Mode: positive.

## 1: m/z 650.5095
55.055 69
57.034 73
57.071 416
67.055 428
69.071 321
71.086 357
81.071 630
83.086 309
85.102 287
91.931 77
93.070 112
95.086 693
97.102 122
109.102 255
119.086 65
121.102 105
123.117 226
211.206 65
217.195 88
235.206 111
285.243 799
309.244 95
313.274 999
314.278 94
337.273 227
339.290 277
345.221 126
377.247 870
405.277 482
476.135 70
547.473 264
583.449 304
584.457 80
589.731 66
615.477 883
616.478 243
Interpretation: Mass differences fit H2O + NH3 to 615.477. Ranked ion formulas (unconfirmed): C35H73NO7P+ 0.51. The first would be C35H72NO7P as [M+H]+. If C35H73NO7P+: assigned ions: 615.477 C35H68O6P+, 583.449 C34H64O5P+, 547.473 C35H63O4+, 405.277 C21H42O5P+, 377.247 C19H38O5P+, 339.290 C21H39O3+, 337.273 C21H37O3+, 313.274 C19H37O3+, 309.244 C19H33O3+, 285.243 C17H33O3+, 235.206 C16H27O+, 217.195 C16H25+, 211.206 C14H27O+, 123.117 C9H15+, 121.102 C9H13+, 119.086 C9H11+, 109.102 C8H13+, 97.102 C7H13+, 95.086 C7H11+, 93.070 C7H9+, 85.102 C6H13+, 83.086 C6H11+, 81.071 C6H9+, 71.086 C5H11+, 69.071 C5H9+, 67.055 C5H7+, 57.071 C4H9+, 57.034 C3H5O+, 55.055 C4H7+. Retention 12.8 min.

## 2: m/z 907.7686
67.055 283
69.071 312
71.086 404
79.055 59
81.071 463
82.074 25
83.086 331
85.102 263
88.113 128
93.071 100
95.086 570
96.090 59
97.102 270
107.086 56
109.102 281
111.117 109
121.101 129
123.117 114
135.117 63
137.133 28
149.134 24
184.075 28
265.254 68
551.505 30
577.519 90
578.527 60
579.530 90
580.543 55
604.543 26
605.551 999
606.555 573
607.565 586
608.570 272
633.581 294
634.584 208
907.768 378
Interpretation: Tentative composition C57H104NaO6+. Retention 17.3 min.
Fragment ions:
907.768: C57H104NaO6+ (precursor)
135.117: C10H15+
123.117: C9H15+
121.101: C9H13+
111.117: C8H15+
109.102: C8H13+
107.086: C8H11+
97.102: C7H13+
95.086: C7H11+
93.071: C7H9+
85.102: C6H13+
83.086: C6H11+
81.071: C6H9+
79.055: C6H7+
71.086: C5H11+
69.071: C5H9+
67.055: C5H7+

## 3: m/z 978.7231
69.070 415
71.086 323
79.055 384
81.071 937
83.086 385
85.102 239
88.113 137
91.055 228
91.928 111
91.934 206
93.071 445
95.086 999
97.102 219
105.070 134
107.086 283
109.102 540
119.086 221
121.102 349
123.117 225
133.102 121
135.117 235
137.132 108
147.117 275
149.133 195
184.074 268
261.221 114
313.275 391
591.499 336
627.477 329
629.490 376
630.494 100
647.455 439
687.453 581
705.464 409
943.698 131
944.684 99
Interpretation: By mass alone: 149.133 C11H17+, 133.102 C10H13+, 123.117 C9H15+, 121.102 C9H13+, 119.086 C9H11+, 109.102 C8H13+, 107.086 C8H11+, 105.070 C8H9+, 97.102 C7H13+, 95.086 C7H11+, 93.071 C7H9+, 91.055 C7H7+, 88.113 C5H14N+, 85.102 C6H13+, 83.086 C6H11+, 81.071 C6H9+, 79.055 C6H7+, 71.086 C5H11+, 69.070 C5H9+. Commonly read as 91.055 (benzyl or tropylium), though other structures fit. Retention 13.9 min.

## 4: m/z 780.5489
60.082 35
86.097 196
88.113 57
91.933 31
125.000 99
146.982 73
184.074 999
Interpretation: Tentative composition C44H79NO8P+. A better scan would help confirm this. Estimated probability 0.73. Retention 15.1 min.
Fragment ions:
184.074: C5H15NO4P+
125.000: C2H6O4P+
88.113: C5H14N+
86.097: C5H12N+

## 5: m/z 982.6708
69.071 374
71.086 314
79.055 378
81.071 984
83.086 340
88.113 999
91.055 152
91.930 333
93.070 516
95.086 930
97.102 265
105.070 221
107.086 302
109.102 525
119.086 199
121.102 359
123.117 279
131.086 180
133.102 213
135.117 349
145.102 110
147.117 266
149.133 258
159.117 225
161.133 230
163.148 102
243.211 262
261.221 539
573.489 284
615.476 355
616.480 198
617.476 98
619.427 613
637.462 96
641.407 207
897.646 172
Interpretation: By mass alone: 161.133 C12H17+, 145.102 C11H13+, 135.117 C10H15+, 133.102 C10H13+, 131.086 C10H11+, 123.117 C9H15+, 121.102 C9H13+, 119.086 C9H11+, 109.102 C8H13+, 107.086 C8H11+, 105.070 C8H9+, 97.102 C7H13+, 95.086 C7H11+, 93.070 C7H9+, 91.055 C7H7+, 88.113 C5H14N+, 83.086 C6H11+, 81.071 C6H9+, 79.055 C6H7+, 71.086 C5H11+, 69.071 C5H9+. Commonly read as 91.055 (benzyl or tropylium), though other structures fit. Retention 15.1 min.

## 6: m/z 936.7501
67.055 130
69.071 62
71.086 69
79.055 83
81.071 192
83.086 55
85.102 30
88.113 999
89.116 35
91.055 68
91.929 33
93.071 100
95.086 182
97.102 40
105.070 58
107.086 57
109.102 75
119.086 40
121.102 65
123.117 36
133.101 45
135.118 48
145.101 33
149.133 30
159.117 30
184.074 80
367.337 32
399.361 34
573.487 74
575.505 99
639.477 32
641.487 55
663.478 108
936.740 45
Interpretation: By mass alone: 121.102 C9H13+, 109.102 C8H13+, 107.086 C8H11+, 105.070 C8H9+, 95.086 C7H11+, 93.071 C7H9+, 91.055 C7H7+, 88.113 C5H14N+, 83.086 C6H11+, 81.071 C6H9+, 79.055 C6H7+, 71.086 C5H11+, 69.071 C5H9+, 67.055 C5H7+. Retention 15.4 min.

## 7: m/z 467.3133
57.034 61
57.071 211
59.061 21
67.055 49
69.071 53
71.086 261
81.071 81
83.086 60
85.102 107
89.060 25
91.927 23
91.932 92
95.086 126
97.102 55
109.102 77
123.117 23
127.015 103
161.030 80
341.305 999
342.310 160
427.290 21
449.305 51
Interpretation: Probably LPA 20:0, C23H47O7P, as [M+H]+. Estimated probability 0.76. Retention 6.7 min.
Fragment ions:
449.305: C23H46O6P+ loss of H2O
341.305: C21H41O3+
127.015: C2H8O4P+
109.102: C8H13+
97.102: C7H13+
95.086: C7H11+
85.102: C6H13+
83.086: C6H11+
81.071: C6H9+
71.086: C5H11+
69.071: C5H9+
67.055: C5H7+
57.071: C4H9+
57.034: C3H5O+

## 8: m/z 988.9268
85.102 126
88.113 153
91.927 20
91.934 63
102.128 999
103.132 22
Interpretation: Tentative composition C63H122NO6+. Estimated probability 0.84. Retention 17.2 min.
Fragment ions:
85.102: C6H13+

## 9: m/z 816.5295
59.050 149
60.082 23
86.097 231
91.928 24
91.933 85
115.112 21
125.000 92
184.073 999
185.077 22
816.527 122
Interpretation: By mass alone: 86.097 C5H12N+, 59.050 C3H7O+. Retention 10.6 min.

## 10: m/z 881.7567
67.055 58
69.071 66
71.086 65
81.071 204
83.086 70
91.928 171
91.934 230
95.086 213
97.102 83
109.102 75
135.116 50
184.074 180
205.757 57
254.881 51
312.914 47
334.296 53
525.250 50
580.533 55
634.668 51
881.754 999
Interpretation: By mass alone: 109.102 C8H13+, 97.102 C7H13+, 95.086 C7H11+, 83.086 C6H11+, 81.071 C6H9+, 71.086 C5H11+, 69.071 C5H9+, 67.055 C5H7+. Retention 18.1 min.

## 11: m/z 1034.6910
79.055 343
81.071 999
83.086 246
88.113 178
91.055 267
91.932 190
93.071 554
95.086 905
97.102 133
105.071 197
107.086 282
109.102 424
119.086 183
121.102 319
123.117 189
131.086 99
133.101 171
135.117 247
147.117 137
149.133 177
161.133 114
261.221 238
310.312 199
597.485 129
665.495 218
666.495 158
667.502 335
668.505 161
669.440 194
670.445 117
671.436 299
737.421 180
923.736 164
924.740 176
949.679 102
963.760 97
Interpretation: By mass alone: 161.133 C12H17+, 149.133 C11H17+, 135.117 C10H15+, 133.101 C10H13+, 131.086 C10H11+, 123.117 C9H15+, 121.102 C9H13+, 119.086 C9H11+, 109.102 C8H13+, 107.086 C8H11+, 105.071 C8H9+, 97.102 C7H13+, 95.086 C7H11+, 93.071 C7H9+, 91.055 C7H7+, 88.113 C5H14N+, 83.086 C6H11+, 81.071 C6H9+, 79.055 C6H7+. Commonly read as 91.055 (benzyl or tropylium), though other structures fit. Retention 15.0 min.

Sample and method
Sample origin: Homo sapiens
Instrument: Q-Exactive
Preparation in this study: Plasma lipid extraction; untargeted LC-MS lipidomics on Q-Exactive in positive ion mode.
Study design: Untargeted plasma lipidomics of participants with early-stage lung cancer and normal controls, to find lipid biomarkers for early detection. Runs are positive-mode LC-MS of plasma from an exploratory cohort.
Material: plasma
Method: positive mode LC-MS, Q-Exactive
Clinical group: early-stage lung cancer
Data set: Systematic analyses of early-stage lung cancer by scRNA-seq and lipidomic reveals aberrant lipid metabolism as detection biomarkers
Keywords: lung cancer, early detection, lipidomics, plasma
